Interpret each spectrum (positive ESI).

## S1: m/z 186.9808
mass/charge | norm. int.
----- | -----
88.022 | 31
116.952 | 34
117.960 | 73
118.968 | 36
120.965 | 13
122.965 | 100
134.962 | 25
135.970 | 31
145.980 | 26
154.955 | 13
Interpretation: Likely inorganic or metal-containing ion. RT = 11.9 min

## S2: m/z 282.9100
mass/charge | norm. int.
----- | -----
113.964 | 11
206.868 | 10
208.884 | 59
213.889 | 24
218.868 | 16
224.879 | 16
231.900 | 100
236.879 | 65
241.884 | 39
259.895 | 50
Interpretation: Likely inorganic or metal-containing ion. RT = 11.9 min

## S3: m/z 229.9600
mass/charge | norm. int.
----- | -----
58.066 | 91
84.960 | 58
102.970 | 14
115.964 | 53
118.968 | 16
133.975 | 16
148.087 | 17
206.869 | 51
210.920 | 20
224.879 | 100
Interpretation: Likely inorganic or metal-containing ion. RT = 11.9 min

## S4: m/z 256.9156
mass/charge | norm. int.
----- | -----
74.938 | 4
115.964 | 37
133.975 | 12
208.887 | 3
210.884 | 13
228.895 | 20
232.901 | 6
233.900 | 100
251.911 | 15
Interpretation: Likely inorganic or metal-containing ion. RT = 11.9 min

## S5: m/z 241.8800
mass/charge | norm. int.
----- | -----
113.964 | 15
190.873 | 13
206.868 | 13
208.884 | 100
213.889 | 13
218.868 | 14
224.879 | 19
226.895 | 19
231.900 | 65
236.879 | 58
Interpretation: Likely inorganic or metal-containing ion. RT = 11.9 min

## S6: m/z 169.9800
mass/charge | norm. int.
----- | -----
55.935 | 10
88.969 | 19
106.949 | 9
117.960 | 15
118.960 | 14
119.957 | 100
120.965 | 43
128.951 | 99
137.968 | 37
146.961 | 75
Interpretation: Likely inorganic or metal-containing ion. RT = 11.9 min

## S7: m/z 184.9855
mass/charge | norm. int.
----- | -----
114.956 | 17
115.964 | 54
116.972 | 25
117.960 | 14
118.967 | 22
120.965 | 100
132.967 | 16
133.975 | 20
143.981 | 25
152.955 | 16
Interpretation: Likely inorganic or metal-containing ion. RT = 11.9 min

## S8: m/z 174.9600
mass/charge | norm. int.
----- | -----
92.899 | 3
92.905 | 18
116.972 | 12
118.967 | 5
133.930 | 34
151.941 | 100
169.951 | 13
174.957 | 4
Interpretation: Likely inorganic or metal-containing ion. RT = 11.9 min

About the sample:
Source: Mus musculus
Acquired on: Q Exactive
Extract: methanol-water (1:1)
Method: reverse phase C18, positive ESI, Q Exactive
Data set: ABX 3D Mouse Plates 1-16
